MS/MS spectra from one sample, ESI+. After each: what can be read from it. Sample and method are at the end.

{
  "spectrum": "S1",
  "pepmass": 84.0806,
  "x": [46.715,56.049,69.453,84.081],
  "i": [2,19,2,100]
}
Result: Likely formula C5H9N ([M+H]+, ion C5H10N+). This scan alone may not settle the call. Observed at 15.9 min. Collision energy 50.
Assigned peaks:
  56.049 C3H6N+ (loss of C2H4)
  84.081 C5H10N+ precursor
Ranked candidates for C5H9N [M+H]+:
  2-Methylbutyronitrile, CCC(C)C#N 0.29
  none of these 0.71

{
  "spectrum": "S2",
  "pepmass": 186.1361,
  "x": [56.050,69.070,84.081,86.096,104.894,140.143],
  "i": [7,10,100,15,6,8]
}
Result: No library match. Formula: undetermined. By mass alone: 140.143 C9H18N+. Observed at 15.9 min. Collision energy 50.

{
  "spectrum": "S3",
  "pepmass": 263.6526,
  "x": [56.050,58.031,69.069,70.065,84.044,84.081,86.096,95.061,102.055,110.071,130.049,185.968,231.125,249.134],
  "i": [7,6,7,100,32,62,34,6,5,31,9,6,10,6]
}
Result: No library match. Formula: undetermined. By mass alone: 56.050 C3H6N+. Observed at 15.9 min. Collision energy 50.

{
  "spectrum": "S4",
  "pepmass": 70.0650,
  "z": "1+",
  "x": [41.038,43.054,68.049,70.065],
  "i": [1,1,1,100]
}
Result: Composition C4H8N+; not identified further. Observed at 15.9 min. Collision energy 50.
Assigned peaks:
  41.038 C3H5+ (loss of CH3N)
  43.054 C3H7+ (loss of HCN)
  70.065 C4H8N+ precursor

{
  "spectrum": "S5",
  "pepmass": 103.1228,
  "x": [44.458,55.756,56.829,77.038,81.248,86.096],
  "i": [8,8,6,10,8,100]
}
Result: Likely Cadaverine, NCCCCCN (C5H14N2, [M+H]+). Observed at 15.9 min. Collision energy 50.
Assigned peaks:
  86.096 C5H12N+ (loss of NH3)
Ranked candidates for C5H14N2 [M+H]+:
  Cadaverine, NCCCCCN 0.86
  none of these 0.14

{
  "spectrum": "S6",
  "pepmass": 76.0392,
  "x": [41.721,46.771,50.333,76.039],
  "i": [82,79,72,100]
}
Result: Best ion formula, uncertain: C2H6NO2+. This scan alone may not settle the call. Much of the strong signal is not assigned to this ion. Observed at 15.9 min. Collision energy 50.

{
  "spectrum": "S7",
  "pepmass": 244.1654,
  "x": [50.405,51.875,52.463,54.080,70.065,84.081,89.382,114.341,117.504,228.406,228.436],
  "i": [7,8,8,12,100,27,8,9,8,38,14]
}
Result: Best ion formula, uncertain: C11H22N3O3+. Class: Carboxylic acids and derivatives. Observed at 15.9 min. Collision energy 50.
Assigned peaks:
  70.065 C4H8N+
  84.081 C5H10N+
Ranked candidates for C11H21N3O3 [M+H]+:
  prolyllysine, NCCCCC(NC(=O)C1CCCN1)C(=O)O 0.40
  none of these 0.60

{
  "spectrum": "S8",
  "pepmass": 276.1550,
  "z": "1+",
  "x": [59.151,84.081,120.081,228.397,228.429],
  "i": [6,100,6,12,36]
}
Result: Likely formula C11H21N3O5 ([M+H]+, ion C11H22N3O5+). Observed at 15.9 min. Collision energy 50.
Assigned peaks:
  84.081 C5H10N+
  120.081 C8H10N+
Ranked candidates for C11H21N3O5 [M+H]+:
  lysylglutamic acid, NCCCCC(N)C(=O)NC(CCC(=O)O)C(=O)O 0.15
  gamma-Glutamyllysine, NCCCCC(NC(=O)CCC(N)C(=O)O)C(=O)O 0.04
  none of these 0.81

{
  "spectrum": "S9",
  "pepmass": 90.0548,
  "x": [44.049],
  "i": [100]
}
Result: [M+H]+ of C3H7NO2; best candidate, uncertain: Alanine, CC(N)C(=O)O. Observed at 15.9 min. Collision energy 50.
Assigned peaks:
  44.049 C2H6N+ (loss of CH2O2)
Ranked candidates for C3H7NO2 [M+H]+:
  Alanine, CC(N)C(=O)O 0.51
  Sarcosine, CNCC(=O)O 0.13
  none of these 0.36

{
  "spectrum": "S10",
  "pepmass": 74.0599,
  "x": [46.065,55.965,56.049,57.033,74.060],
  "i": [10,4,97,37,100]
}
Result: Composition C3H8NO+; not identified further. Possibly formed in the source. Observed at 15.9 min. Collision energy 50.
Assigned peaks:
  46.065 C2H8N+ (loss of CO)
  56.049 C3H6N+ (loss of H2O)
  57.033 C3H5O+ (loss of NH3)
  74.060 C3H8NO+ precursor

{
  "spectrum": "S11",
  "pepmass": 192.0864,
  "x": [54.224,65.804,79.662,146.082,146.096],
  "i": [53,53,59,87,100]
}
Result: Composition C7H14NO5+; not identified further. This scan alone may not settle the call. Much of the strong signal is not assigned to this ion. Observed at 15.9 min. Collision energy 50.

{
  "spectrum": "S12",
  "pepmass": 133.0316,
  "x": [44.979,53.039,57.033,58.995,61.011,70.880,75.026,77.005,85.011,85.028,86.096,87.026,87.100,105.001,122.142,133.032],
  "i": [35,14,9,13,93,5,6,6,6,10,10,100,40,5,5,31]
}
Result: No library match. Formula: undetermined. Mass differences fit CH2O2 to 87.026. By mass alone: 85.028 C4H5O2+, 57.033 C3H5O+, 53.039 C4H5+. Observed at 15.9 min. Collision energy 50.

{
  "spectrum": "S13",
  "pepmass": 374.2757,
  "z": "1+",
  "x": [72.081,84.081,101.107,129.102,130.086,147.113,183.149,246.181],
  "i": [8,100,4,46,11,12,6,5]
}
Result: Tentatively lysylvalyllysine, CC(C)C(NC(=O)C(N)CCCCN)C(=O)NC(CCCCN)C(=O)O or a related isomer (C17H35N5O4, [M+H]+). Observed at 15.9 min. Collision energy 50.
Assigned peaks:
  72.081 C4H10N+
  84.081 C5H10N+
  101.107 C5H13N2+
  129.102 C6H13N2O+
  130.086 C6H12NO2+
  147.113 C6H15N2O2+
  183.149 C10H19N2O+
  246.181 C11H24N3O3+
Ranked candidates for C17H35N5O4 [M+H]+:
  lysylvalyllysine, CC(C)C(NC(=O)C(N)CCCCN)C(=O)NC(CCCCN)C(=O)O 0.52
  none of these 0.48

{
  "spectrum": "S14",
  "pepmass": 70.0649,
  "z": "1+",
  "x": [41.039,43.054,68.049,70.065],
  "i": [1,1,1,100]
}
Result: Composition C4H8N+; not identified further. Observed at 16.0 min. Collision energy 50.
Assigned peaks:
  41.039 C3H5+ (loss of CH3N)
  43.054 C3H7+ (loss of HCN)
  70.065 C4H8N+ precursor

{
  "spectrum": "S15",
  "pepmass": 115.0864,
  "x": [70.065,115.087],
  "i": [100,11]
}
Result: Likely formula C5H10N2O ([M+H]+, ion C5H11N2O+). Observed at 16.0 min. Collision energy 50.
Assigned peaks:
  70.065 C4H8N+ (loss of CH3NO)
  115.087 C5H11N2O+ precursor
Ranked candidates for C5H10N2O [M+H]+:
  prolinamide, NC(=O)C1CCCN1 0.11
  3-aminopiperidin-2-one, NC1CCCNC1=O 0.03
  none of these 0.86

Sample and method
Mass spectrometer: Thermo Orbitrap Exploris 240
Run type: pooled QC
Run details: material: Bacterial cells
Data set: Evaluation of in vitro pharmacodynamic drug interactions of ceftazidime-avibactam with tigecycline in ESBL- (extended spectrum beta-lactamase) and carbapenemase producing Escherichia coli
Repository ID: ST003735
